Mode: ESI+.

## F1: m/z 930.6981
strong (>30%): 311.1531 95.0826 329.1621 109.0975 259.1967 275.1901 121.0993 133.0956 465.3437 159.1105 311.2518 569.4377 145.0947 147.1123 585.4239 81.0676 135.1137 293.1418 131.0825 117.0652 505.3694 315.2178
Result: Tentative composition C55H97NO8P+. Eluted at 1102 s.

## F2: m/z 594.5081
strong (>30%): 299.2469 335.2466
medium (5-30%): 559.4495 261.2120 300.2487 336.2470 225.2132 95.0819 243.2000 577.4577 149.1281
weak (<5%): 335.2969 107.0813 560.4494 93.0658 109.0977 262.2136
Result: Ion formula C36H68NO5+; adduct and structure open. A better scan would help confirm this. (p = 0.97). Eluted at 1106 s.
Peak assignments: 335.2969: C22H39O2+

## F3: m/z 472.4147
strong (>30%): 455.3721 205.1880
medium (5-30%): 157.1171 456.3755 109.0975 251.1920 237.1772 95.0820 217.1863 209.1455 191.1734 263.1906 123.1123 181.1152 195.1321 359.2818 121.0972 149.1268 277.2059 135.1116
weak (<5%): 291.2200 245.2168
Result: Ion formula C31H54NO2+; adduct and structure open. A better scan would help confirm this. Much of the strong signal is not assigned to this ion. Eluted at 1110 s.

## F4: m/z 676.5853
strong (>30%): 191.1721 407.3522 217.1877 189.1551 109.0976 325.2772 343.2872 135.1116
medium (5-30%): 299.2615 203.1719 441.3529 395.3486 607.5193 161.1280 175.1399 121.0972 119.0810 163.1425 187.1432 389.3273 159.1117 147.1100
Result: Ion formula C42H78NO5+; adduct and structure open. A better scan would help confirm this. Much of the strong signal is not assigned to this ion. Eluted at 1112 s.

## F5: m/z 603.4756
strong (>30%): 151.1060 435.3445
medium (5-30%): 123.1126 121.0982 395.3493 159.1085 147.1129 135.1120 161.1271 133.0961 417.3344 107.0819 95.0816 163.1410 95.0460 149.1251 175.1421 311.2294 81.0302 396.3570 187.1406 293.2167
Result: Fragments with one fitting formula: 151.1060 C5H15N2O3+. Eluted at 1121 s.

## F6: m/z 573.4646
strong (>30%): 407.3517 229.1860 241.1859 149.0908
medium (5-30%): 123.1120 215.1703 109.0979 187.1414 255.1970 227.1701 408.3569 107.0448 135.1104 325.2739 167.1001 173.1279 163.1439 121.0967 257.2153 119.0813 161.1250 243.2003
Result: Tentative composition C40H61O2+. A better scan would help confirm this. Much of the strong signal is not assigned to this ion. Eluted at 1125 s.

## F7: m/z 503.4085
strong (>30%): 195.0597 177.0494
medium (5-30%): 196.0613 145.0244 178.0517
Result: Tentative composition C32H55O4+. This ion alone may not settle the call. Much of the strong signal is not assigned to this ion. Eluted at 1130 s.

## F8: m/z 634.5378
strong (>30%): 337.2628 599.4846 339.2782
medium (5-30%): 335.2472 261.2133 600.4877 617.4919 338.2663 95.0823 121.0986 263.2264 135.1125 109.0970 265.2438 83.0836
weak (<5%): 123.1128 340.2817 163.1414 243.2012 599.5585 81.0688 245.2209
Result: Tentative composition C39H72NO5+. (p = 0.59). Eluted at 1132 s.
Peak assignments: 81.0688: C6H9+; 83.0836: C6H11+

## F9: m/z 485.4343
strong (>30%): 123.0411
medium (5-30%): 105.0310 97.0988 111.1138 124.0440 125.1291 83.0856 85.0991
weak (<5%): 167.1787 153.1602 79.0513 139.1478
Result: Tentative composition C33H57O2+. This ion alone may not settle the call. Much of the strong signal is not assigned to this ion. Eluted at 1136 s.

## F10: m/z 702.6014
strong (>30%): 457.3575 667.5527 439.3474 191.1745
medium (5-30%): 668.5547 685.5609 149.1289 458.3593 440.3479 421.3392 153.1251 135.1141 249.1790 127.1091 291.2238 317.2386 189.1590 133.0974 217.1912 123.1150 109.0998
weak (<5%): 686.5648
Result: Ion formula C44H80NO5+; adduct and structure open. A better scan would help confirm this. Eluted at 1140 s.

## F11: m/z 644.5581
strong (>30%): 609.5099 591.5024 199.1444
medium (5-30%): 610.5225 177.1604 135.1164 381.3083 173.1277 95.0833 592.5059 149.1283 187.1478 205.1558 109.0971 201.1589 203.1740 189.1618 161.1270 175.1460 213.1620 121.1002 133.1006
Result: Tentative composition C39H75NNaO4+. This ion alone may not settle the call. Eluted at 1143 s.

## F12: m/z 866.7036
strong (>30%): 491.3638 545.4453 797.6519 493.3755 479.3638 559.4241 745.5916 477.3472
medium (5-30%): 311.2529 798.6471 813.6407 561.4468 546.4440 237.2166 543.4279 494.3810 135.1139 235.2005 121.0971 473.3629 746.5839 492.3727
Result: Neutral losses: C5H8 to 798.6471. Eluted at 1143 s.

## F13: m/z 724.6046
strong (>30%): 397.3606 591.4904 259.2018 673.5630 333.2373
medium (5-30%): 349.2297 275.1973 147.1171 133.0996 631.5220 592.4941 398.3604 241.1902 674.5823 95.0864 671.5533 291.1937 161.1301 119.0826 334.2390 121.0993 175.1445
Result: Fragments with one fitting formula: 95.0864 C7H11+. Eluted at 1150 s.

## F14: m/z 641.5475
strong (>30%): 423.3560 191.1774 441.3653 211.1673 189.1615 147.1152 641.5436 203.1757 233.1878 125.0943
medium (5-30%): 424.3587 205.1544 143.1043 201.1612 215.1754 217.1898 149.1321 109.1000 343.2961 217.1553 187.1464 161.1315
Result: Ion formula C42H73O4+; adduct and structure open. A better scan would help confirm this. (p = 0.90). Eluted at 1150 s.
Peak assignments: 109.1000: C8H13+; 125.0943: C8H13O+; 147.1152: C11H15+; 149.1321: C11H17+; 161.1315: C12H17+; 187.1464: C14H19+; 189.1615: C14H21+; 191.1774: C14H23+; 201.1612: C15H21+; 211.1673: C13H23O2+; 233.1878: C16H25O+; 343.2961: C24H39O+; 641.5436: C42H73O4+ precursor

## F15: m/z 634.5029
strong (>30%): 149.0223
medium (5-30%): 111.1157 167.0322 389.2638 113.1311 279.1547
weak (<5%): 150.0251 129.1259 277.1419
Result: Ion C38H68NO6+, likely [M+NH4]+ of C38H64O6; structure open. (p = 0.80). Eluted at 1155 s.
Peak assignments: 111.1157: C8H15+; 113.1311: C8H17+; 149.0223: C8H5O3+; 167.0322: C8H7O4+; 389.2638: C24H37O4+

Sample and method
Sample origin: Euphorbia cyparissias
MS platform: Maxis II q-TOF
Preparation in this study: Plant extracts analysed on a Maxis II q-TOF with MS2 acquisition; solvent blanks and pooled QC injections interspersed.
Title: Various plant parts
Tags: Euphorbia, LC-MS
